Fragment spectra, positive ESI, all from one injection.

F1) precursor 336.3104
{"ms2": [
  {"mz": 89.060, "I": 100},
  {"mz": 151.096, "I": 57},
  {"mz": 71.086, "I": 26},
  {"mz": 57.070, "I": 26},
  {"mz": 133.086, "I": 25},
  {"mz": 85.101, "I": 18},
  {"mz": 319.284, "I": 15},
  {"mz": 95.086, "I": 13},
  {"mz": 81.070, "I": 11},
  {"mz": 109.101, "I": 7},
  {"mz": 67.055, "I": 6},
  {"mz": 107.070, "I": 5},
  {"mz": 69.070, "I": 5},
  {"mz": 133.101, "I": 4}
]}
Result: Precursor loses NH3 to 319.284. Main product ions: 151.096 C6H15O4+, 85.101 C6H13+, 71.086 C5H11+, 57.070 C4H9+. [M+NH4]+ of C18H38O4; probably Triethylene Glycol Monododecyl Ether, CCCCCCCCCCCCOCCOCCOCCO or a near isomer. Likely class: Organooxygen compounds. Confidence 0.78. RT = 298 s.
Ranked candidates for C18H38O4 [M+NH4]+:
  Triethylene Glycol Monododecyl Ether, CCCCCCCCCCCCOCCOCCOCCO 78%
  2-[2-[2-(10-methylundecoxy)ethoxy]ethoxy]ethanol, CC(C)CCCCCCCCCOCCOCCOCCO 3%
  not listed 19%

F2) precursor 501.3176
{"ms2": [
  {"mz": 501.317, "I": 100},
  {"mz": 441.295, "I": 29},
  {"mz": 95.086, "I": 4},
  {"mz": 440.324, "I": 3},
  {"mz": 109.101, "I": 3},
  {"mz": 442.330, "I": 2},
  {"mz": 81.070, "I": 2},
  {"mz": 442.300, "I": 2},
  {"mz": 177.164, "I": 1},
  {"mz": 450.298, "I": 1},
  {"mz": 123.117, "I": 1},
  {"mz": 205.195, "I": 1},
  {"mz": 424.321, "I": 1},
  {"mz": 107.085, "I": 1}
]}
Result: Likely formula C28H46O6 ([M+Na]+, ion C28H46NaO6+). RT = 297 s

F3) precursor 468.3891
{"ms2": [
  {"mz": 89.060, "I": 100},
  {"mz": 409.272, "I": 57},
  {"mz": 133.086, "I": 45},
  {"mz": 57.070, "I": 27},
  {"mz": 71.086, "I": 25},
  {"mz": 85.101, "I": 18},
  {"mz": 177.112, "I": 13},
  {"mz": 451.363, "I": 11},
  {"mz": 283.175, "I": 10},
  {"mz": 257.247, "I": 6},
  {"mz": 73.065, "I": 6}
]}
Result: Precursor loses NH3 to 451.363. [M+NH4]+ of C24H50O7; a weak lead is Hexaethylene glycol monododecyl ether, CCCCCCCCCCCCOCCOCCOCCOCCOCCOCCO or something close to it. Likely class: Organooxygen compounds. Confidence 0.56. RT = 296 s.
Ranked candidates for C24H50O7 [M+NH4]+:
  Hexaethylene glycol monododecyl ether, CCCCCCCCCCCCOCCOCCOCCOCCOCCOCCO 56%
  not listed 44%

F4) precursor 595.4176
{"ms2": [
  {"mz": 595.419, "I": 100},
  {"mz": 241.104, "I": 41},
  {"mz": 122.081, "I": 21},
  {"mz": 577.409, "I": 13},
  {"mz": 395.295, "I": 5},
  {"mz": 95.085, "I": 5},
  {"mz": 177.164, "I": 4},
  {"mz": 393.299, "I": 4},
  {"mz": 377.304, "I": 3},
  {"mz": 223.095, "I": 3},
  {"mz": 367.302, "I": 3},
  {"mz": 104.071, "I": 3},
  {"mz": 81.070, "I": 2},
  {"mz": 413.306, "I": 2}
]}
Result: Precursor loses H2O to 577.409. Fragments: 577.409 C32H58NaO7+, 241.104 C10H18NaO5+, 223.095 C10H16NaO4+, 177.164 C13H21+, 95.085 C7H11+, 81.070 C6H9+. Likely formula C32H60O8 ([M+Na]+, ion C32H60NaO8+). Confidence 0.77. RT = 287 s

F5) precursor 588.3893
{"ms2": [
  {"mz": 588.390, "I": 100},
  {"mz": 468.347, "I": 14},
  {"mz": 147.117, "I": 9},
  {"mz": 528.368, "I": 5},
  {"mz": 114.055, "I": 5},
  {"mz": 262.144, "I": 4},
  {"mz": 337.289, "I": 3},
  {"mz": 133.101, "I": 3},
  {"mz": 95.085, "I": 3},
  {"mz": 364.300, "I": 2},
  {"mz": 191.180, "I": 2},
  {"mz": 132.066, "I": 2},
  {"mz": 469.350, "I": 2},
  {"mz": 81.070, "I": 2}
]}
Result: Precursor loses C2H4O2 to 528.368. Peaks explained: 528.368 C32H50NO5+, 468.347 C30H46NO3+, 337.289 C25H37+, 262.144 C15H20NO3+, 147.117 C11H15+, 114.055 C5H8NO2+. Likely formula C34H53NO7 ([M+H]+, ion C34H54NO7+). Confidence 0.83. RT = 296 s

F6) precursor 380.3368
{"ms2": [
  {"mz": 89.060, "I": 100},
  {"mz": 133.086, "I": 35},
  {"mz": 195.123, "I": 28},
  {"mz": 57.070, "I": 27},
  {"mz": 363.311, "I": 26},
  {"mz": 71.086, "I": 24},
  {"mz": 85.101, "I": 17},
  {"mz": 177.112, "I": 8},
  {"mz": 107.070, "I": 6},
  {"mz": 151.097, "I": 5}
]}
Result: Precursor loses NH3 to 363.311. [M+NH4]+ of C20H42O5; probably 3,6,9,12-Tetraoxatetracosan-1-ol, CCCCCCCCCCCCOCCOCCOCCOCCO or a near isomer. Likely class: Organooxygen compounds. Confidence 0.80. RT = 298 s.
Ranked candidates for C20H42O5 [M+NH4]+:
  3,6,9,12-Tetraoxatetracosan-1-ol, CCCCCCCCCCCCOCCOCCOCCOCCO 80%
  2-[2-[2-[2-(5-methylundecoxy)ethoxy]ethoxy]ethoxy]ethanol, CCCCCCC(C)CCCCOCCOCCOCCOCCO 5%
  not listed 15%

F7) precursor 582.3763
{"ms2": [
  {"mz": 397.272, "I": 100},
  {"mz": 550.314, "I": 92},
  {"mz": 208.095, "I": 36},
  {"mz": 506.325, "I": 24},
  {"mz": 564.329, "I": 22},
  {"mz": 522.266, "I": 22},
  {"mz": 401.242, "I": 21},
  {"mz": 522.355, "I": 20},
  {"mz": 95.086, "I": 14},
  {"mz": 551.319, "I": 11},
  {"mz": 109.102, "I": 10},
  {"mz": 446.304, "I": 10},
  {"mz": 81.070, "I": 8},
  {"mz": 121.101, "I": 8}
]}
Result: Precursor loses C2H4O2 to 522.355. Likely formula C33H53NO6 ([M+Na]+, ion C33H53NNaO6+). Another ion of the same compound would help confirm this. Confidence 0.70. RT = 283 s

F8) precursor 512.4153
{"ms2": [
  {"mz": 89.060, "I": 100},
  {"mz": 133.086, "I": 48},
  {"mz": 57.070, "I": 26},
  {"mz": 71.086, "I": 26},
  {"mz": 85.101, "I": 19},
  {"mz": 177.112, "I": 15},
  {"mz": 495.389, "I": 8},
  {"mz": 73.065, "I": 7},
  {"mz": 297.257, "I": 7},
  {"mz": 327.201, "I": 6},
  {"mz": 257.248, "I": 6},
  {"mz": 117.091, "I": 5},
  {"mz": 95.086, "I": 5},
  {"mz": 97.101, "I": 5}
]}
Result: Assigned ions: 177.112 C8H17O4+, 133.086 C6H13O3+, 89.060 C4H9O2+, 85.101 C6H13+, 71.086 C5H11+, 57.070 C4H9+. [M+NH4]+ of C26H54O8; a weak lead is Dodecylheptaglycol, CCCCCCCCCCCCOCCOCCOCCOCCOCCOCCOCCO or something close to it. Confidence 0.52. RT = 295 s.
Ranked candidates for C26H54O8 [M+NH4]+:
  Dodecylheptaglycol, CCCCCCCCCCCCOCCOCCOCCOCCOCCOCCOCCO 52%
  not listed 48%

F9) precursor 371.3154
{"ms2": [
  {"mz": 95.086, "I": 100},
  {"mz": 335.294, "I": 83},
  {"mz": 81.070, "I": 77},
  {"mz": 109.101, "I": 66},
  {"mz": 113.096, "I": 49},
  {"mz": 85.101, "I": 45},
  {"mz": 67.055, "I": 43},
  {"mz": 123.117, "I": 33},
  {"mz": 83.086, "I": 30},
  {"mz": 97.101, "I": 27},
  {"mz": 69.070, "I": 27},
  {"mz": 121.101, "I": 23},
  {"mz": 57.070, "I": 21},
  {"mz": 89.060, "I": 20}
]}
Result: Precursor loses 2 H2O to 335.294. [M+H]+ of C22H42O4; a weak lead is Docosanedioate, O=C(O)CCCCCCCCCCCCCCCCCCCCC(=O)O or something close to it. Likely class: Fatty Acyls. Confidence 0.67. RT = 293 s.
Ranked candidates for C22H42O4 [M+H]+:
  Docosanedioate, O=C(O)CCCCCCCCCCCCCCCCCCCCC(=O)O 67%
  not listed 33%

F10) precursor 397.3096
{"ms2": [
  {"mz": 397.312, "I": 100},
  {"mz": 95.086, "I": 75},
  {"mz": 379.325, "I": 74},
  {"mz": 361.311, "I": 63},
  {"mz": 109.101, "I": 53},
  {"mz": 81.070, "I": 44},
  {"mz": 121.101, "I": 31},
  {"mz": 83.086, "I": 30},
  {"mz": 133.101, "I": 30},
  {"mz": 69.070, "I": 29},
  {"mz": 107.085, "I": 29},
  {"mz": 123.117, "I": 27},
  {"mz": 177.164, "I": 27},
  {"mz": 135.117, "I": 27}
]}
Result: Ion formula probably C27H41O2+. Confidence 0.84. RT = 301 s

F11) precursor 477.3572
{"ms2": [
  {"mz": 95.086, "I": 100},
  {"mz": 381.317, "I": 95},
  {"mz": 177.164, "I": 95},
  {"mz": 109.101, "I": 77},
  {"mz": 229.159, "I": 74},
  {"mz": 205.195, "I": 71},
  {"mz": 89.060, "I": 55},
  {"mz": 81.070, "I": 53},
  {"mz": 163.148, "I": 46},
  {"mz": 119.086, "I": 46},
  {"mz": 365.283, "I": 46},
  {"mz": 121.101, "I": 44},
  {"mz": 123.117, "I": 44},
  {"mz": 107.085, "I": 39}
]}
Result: Fragment formulas: 381.317 C27H41O+, 177.164 C13H21+, 95.086 C7H11+. Ion formula probably C29H49O5+. Confidence 0.84. RT = 284 s

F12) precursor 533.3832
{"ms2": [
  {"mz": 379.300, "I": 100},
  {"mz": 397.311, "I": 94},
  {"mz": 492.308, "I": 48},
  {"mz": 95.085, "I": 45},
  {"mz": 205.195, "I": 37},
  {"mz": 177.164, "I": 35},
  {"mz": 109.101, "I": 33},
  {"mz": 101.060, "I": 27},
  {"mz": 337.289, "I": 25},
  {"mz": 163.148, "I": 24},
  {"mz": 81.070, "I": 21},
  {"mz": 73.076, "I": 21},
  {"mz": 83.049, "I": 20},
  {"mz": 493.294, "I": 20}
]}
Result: Peaks explained: 397.311 C27H41O2+, 205.195 C15H25+, 177.164 C13H21+, 95.085 C7H11+. Ion formula C32H53O6+; adduct and structure open. Confidence 0.99. RT = 300 s

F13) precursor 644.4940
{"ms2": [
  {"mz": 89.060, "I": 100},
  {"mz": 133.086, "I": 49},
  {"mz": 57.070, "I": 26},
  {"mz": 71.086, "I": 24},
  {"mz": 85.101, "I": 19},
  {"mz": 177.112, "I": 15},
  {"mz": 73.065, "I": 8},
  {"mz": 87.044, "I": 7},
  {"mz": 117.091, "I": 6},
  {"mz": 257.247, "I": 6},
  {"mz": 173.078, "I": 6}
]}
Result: Fragments: 133.086 C6H13O3+, 89.060 C4H9O2+, 57.070 C4H9+. [M+NH4]+ of C32H66O11; a weak lead is CCCCCCCCCCCCOCCOCCOCCOCCOCCOCCOCCOCCOCCOCCO or something close to it. Likely class: Organooxygen compounds. Confidence 0.54. RT = 293 s.
Ranked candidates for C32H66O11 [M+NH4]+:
  CCCCCCCCCCCCOCCOCCOCCOCCOCCOCCOCCOCCOCCOCCO 54%
  not listed 46%

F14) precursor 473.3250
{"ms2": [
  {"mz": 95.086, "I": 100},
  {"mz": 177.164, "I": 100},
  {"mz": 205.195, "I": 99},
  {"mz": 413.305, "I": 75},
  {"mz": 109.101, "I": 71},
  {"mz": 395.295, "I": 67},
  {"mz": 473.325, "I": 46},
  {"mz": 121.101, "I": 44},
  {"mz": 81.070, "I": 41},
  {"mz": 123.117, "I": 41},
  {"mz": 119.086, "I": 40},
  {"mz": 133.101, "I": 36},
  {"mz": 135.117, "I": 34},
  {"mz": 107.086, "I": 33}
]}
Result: Precursor loses C2H4O2 to 413.305. Ion formula probably C29H45O5+. Confidence 0.79. RT = 299 s

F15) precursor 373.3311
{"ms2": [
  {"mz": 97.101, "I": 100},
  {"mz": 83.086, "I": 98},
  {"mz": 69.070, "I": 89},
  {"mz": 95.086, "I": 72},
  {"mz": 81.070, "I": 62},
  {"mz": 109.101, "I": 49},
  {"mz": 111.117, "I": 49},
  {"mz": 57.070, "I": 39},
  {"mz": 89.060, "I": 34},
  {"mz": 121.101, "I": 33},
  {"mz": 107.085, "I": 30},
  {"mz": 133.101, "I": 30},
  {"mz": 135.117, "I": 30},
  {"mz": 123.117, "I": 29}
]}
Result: [M+H]+ of C22H44O4; a weak lead is 11,14-dihydroxydocosanoic acid, CCCCCCCCC(O)CCC(O)CCCCCCCCCC(=O)O or something close to it. Likely class: Fatty Acyls. Confidence 0.51. RT = 289 s

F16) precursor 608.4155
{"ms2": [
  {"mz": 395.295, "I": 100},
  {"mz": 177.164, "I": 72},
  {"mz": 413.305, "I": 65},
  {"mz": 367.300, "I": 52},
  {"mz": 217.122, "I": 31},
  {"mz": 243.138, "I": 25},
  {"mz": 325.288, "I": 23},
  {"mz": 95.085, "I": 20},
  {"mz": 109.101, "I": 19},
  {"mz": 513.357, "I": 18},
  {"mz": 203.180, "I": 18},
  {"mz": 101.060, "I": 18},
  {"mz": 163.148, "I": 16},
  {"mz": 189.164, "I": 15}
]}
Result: Peaks explained: 413.305 C27H41O3+, 367.300 C26H39O+, 325.288 C24H37+, 243.138 C16H19O2+, 217.122 C14H17O2+, 177.164 C13H21+. Ion formula C34H58NO8+; adduct and structure open. Confidence 1.00. RT = 299 s

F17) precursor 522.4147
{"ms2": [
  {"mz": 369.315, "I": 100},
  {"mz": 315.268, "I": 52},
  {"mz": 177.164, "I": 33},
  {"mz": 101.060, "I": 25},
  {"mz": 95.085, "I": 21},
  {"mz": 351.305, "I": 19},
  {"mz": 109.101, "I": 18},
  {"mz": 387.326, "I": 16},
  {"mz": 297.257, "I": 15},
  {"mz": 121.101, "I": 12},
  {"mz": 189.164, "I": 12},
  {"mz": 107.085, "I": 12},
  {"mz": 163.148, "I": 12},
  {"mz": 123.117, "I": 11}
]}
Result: Likely formula C31H52O5 ([M+NH4]+, ion C31H56NO5+). Confidence 0.96. RT = 303 s

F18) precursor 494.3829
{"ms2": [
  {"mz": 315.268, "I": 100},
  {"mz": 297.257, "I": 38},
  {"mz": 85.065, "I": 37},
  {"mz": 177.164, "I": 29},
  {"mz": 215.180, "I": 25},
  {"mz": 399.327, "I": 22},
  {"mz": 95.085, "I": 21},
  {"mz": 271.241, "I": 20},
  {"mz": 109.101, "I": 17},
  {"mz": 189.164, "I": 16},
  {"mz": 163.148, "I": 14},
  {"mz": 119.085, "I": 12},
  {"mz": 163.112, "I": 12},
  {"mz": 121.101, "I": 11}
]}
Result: Ion formula probably C29H52NO5+. Another ion of the same compound would help confirm this. Confidence 0.65. RT = 302 s

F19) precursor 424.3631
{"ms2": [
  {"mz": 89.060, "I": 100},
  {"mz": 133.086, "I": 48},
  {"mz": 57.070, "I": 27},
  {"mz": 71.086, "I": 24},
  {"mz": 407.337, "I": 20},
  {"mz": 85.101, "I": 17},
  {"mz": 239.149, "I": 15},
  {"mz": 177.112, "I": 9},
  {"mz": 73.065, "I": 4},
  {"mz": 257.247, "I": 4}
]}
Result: Precursor loses NH3 to 407.337. [M+NH4]+ of C22H46O6; a weak lead is Laureth-5, CCCCCCCCCCCCOCCOCCOCCOCCOCCO or something close to it. Likely class: Organooxygen compounds. Confidence 0.69. RT = 297 s.
Ranked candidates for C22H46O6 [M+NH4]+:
  Laureth-5, CCCCCCCCCCCCOCCOCCOCCOCCOCCO 69%
  CCCCCC(C)CCCCCOCCOCCOCCOCCOCCO 7%
  CCCCCCCCC(C)CCOCCOCCOCCOCCOCCO 6%
  CCCCCCC(C)CCCCOCCOCCOCCOCCOCCO 3%
  not listed 15%

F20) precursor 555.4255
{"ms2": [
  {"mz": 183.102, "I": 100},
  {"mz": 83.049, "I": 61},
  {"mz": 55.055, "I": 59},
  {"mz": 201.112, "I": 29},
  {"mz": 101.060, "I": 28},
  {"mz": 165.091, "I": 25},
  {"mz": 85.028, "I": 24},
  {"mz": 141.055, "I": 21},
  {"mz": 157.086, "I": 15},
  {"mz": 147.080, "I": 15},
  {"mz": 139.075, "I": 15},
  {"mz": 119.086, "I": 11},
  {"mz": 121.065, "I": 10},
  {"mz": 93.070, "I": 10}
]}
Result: Candidate ion formulas, none certain: C32H59O7+, score 0.84. Top candidate: [M+H]+ of C32H58O7. Assuming C32H59O7+: peaks explained: 201.112 C10H17O4+, 183.102 C10H15O3+, 165.091 C10H13O2+, 101.060 C5H9O2+, 83.049 C5H7O+, 55.055 C4H7+. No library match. RT = 286 s

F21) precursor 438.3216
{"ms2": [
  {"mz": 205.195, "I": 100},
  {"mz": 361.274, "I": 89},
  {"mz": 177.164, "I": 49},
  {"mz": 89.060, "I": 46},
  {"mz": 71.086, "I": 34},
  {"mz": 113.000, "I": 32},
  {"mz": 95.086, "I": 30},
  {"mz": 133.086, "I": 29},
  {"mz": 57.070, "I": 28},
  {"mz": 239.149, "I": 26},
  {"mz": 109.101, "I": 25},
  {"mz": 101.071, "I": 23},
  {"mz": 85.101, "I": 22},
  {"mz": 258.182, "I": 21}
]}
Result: Ion formula probably C25H44NO5+. Confidence 0.60. RT = 292 s

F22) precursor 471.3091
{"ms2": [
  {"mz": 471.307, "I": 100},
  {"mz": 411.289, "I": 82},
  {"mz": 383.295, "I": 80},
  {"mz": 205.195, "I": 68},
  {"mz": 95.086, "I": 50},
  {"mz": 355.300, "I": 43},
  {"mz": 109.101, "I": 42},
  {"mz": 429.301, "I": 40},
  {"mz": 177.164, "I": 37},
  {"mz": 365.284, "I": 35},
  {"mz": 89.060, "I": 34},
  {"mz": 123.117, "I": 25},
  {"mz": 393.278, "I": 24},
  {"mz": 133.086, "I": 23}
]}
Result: Precursor loses C2H4O2 to 411.289. By mass alone: 133.086 C6H13O3+, 123.117 C9H15+, 109.101 C8H13+, 95.086 C7H11+, 89.060 C4H9O2+. Often a marker: 133.086 (polyethylene glycol unit), 89.060 (polyethylene glycol unit); isomers are possible. Formula: undetermined. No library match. RT = 288 s

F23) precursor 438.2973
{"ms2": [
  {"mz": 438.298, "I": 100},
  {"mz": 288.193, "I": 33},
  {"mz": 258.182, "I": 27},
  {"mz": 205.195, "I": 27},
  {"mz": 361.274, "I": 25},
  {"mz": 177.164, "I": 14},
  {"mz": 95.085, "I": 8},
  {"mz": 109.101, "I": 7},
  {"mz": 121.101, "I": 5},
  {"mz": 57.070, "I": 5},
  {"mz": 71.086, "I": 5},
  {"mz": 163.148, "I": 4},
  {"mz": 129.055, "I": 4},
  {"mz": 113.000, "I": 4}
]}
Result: Ion formula probably C21H45NO6P+. The call may need more than this one scan. Confidence 0.62. RT = 290 s

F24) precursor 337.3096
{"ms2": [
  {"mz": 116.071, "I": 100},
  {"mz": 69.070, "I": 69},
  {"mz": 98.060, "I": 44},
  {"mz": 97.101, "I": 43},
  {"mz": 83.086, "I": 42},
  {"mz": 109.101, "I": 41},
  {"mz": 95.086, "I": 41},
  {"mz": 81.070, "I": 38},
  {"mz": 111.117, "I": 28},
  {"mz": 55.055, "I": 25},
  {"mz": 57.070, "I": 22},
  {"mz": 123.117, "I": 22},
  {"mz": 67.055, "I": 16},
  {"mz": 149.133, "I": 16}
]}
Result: Ion formula C22H41O2+; adduct and structure open. Confidence 1.00. RT = 290 s

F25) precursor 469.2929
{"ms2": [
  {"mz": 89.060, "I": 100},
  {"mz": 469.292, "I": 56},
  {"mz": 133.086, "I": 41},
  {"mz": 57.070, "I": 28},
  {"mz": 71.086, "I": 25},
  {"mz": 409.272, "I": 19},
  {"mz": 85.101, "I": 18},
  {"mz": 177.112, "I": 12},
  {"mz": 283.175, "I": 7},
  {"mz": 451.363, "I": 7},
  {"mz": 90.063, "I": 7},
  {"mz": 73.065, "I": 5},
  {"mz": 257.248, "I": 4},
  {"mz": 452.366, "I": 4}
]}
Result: Precursor loses C2H4O2 to 409.272. Tentatively the lipid LPG O-16:1 (C22H45O8P, [M+H]+). A better scan would help confirm this. Confidence 0.55. RT = 294 s

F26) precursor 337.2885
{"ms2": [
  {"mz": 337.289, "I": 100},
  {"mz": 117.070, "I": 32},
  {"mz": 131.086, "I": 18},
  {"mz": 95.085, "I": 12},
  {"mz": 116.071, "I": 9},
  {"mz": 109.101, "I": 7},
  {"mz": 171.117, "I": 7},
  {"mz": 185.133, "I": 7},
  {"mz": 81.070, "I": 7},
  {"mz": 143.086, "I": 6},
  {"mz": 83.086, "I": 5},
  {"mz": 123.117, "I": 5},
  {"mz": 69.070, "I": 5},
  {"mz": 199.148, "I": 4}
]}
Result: Ion formula probably C25H37+. Confidence 0.65. RT = 286 s

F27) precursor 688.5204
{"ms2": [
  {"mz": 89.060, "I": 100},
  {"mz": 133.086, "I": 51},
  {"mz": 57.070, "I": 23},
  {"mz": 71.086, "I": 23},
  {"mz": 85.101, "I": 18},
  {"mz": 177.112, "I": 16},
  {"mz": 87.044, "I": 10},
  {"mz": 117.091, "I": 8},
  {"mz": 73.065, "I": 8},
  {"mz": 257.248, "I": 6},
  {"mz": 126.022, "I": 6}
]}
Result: Fragment formulas: 133.086 C6H13O3+, 89.060 C4H9O2+. [M+NH4]+ of C34H70O12; a weak lead is CCCCCCCCCCCCOCCOCCOCCOCCOCCOCCOCCOCCOCCOCCOCCO or something close to it. Likely class: Organooxygen compounds. Confidence 0.57. RT = 292 s.
Ranked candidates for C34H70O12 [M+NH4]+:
  CCCCCCCCCCCCOCCOCCOCCOCCOCCOCCOCCOCCOCCOCCOCCO 57%
  not listed 43%

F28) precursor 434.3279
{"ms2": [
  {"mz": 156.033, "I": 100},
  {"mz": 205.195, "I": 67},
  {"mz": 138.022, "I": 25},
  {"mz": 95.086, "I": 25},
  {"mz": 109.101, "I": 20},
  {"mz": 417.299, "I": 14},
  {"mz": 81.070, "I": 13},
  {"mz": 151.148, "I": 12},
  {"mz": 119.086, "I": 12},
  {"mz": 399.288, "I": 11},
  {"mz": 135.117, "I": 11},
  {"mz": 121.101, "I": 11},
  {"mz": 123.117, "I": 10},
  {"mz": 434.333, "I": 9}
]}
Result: Likely formula C26H40O4 ([M+NH4]+, ion C26H44NO4+). Confidence 0.98. RT = 293 s

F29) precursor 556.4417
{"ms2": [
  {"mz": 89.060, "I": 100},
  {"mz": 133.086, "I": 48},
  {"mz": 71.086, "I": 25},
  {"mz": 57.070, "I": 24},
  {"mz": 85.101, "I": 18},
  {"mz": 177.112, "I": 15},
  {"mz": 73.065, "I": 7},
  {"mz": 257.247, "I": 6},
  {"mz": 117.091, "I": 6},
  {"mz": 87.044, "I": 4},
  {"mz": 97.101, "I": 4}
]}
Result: Main product ions: 133.086 C6H13O3+, 89.060 C4H9O2+, 71.086 C5H11+. [M+NH4]+ of C28H58O9; probably Octaethylene glycol monododecyl ether, CCCCCCCCCCCCOCCOCCOCCOCCOCCOCCOCCOCCO or a near isomer. Likely class: Organooxygen compounds. Confidence 0.74. RT = 293 s.
Ranked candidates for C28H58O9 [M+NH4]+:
  Octaethylene glycol monododecyl ether, CCCCCCCCCCCCOCCOCCOCCOCCOCCOCCOCCOCCO 74%
  not listed 26%

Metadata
Source given for the study: environmental samples
Mass spectrometer: Q Exactive
Preparation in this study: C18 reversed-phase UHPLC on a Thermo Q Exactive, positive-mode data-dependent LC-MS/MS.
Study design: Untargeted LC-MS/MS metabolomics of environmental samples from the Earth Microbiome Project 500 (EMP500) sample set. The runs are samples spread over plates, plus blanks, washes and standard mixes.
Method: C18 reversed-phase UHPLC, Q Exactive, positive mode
Dataset: EMP 500 Metabolomics
Keywords: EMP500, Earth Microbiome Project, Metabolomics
